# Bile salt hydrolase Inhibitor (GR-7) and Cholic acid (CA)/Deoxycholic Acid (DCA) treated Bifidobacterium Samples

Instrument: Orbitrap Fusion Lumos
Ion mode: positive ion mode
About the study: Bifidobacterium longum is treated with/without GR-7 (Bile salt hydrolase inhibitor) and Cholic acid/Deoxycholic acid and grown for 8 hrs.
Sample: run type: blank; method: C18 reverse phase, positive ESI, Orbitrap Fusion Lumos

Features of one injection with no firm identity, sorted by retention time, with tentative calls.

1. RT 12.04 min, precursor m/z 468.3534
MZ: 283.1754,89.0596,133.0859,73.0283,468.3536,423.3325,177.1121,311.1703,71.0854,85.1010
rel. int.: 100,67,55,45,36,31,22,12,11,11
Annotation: C23H50NO8+; most likely C23H46O8 as [M+NH4]+. No structure assigned.
Assigned peaks: 71.0854 C5H11+; 73.0283 C3H5O2+; 85.1010 C6H13+; 89.0596 C4H9O2+; 133.0859 C6H13O3+; 177.1121 C8H17O4+; 283.1754 C12H27O7+; 311.1703 C13H27O8+; 423.3325 C22H47O7+ (loss of CH3NO); 468.3536 C23H50NO8+ (precursor)
Structure candidates for C23H46O8 [M+NH4]+, most likely first: CCCCCCCCCCOCCOCCOCCOCCOCCOCCOC=O (in silico) 0.19; not listed 0.81

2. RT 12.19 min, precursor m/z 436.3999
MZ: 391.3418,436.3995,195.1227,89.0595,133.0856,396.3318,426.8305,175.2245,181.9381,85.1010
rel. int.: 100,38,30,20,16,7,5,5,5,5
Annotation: Tentatively 2-[2-[2-(2-hexadecoxyethoxy)ethoxy]ethoxy]ethanol, CCCCCCCCCCCCCCCCOCCOCCOCCOCCO or a related isomer (C24H50O5, [M+NH4]+). Class: Organooxygen compounds.
Assigned peaks: 85.1010 C6H13+; 195.1227 C8H19O5+; 391.3418 C22H47O5+ (loss of C2H7N); 436.3995 C24H54NO5+ (precursor)
Structure candidates for C24H50O5 [M+NH4]+, most likely first: 2-[2-[2-(2-hexadecoxyethoxy)ethoxy]ethoxy]ethanol, CCCCCCCCCCCCCCCCOCCOCCOCCOCCO 0.56; not listed 0.44

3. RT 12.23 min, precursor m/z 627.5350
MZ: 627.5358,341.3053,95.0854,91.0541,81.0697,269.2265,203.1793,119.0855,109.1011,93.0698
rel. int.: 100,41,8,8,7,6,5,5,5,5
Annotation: Best ion formula, uncertain: C41H71O4+.
Assigned peaks: 81.0697 C6H9+; 91.0541 C7H7+; 93.0698 C7H9+; 95.0854 C7H11+; 109.1011 C8H13+; 119.0855 C9H11+; 203.1793 C15H23+; 269.2265 C20H29+; 341.3053 C21H41O3+; 627.5358 C41H71O4+ (precursor)

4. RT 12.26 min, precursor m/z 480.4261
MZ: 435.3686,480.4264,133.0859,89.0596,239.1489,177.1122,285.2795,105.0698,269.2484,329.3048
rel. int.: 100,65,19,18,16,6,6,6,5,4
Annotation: Tentatively 2-[2-[2-[2-(2-hexadecoxyethoxy)ethoxy]ethoxy]ethoxy]ethanol, CCCCCCCCCCCCCCCCOCCOCCOCCOCCOCCO or a related isomer (C26H54O6, [M+NH4]+).
Assigned peaks: 105.0698 C8H9+; 239.1489 C10H23O6+; 435.3686 C24H51O6+ (loss of C2H7N); 480.4264 C26H58NO6+ (precursor)
Structure candidates for C26H54O6 [M+NH4]+, most likely first: 2-[2-[2-[2-(2-hexadecoxyethoxy)ethoxy]ethoxy]ethoxy]ethanol, CCCCCCCCCCCCCCCCOCCOCCOCCOCCOCCO 0.34; CCCCCCCCC(CCCCCC)COCCOCCOCCOCCOCCO 0.03; not listed 0.63

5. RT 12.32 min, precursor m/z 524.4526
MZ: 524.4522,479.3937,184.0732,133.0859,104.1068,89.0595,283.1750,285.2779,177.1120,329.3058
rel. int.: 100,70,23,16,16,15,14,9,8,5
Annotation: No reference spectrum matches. No formula scored well. Precursor loses C2H7N to 479.3937. Small ions: 133.0859 C6H13O3+, 104.1068 C5H14NO+, 89.0595 C4H9O2+. Commonly read as 133.0859 (polyethylene glycol unit), 104.1068 (choline), 89.0595 (polyethylene glycol unit), though other structures fit.

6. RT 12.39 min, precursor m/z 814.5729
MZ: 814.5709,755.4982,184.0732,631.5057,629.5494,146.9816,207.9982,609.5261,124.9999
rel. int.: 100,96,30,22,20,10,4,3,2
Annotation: C46H82NNaO7P+; most likely C46H82NO7P as [M+Na]+. No structure assigned. Class: Glycerophospholipids.
Assigned peaks: 146.9816 C2H5NaO4P+; 207.9982 C3H8NNaO6P+; 755.4982 C43H73NaO7P+ (loss of C3H9N); 814.5709 C46H82NNaO7P+ (precursor)

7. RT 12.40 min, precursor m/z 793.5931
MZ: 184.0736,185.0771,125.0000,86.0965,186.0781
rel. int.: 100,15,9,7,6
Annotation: Likely the lipid PC O-38:6 (C46H82NO7P, [M+H]+). What was isolated is the M+1 isotope of that ion.

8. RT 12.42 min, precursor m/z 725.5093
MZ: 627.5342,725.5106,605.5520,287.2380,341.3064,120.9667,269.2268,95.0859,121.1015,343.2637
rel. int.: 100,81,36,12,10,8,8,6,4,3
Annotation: Best ion formula, uncertain: C39H75NaO8P+.
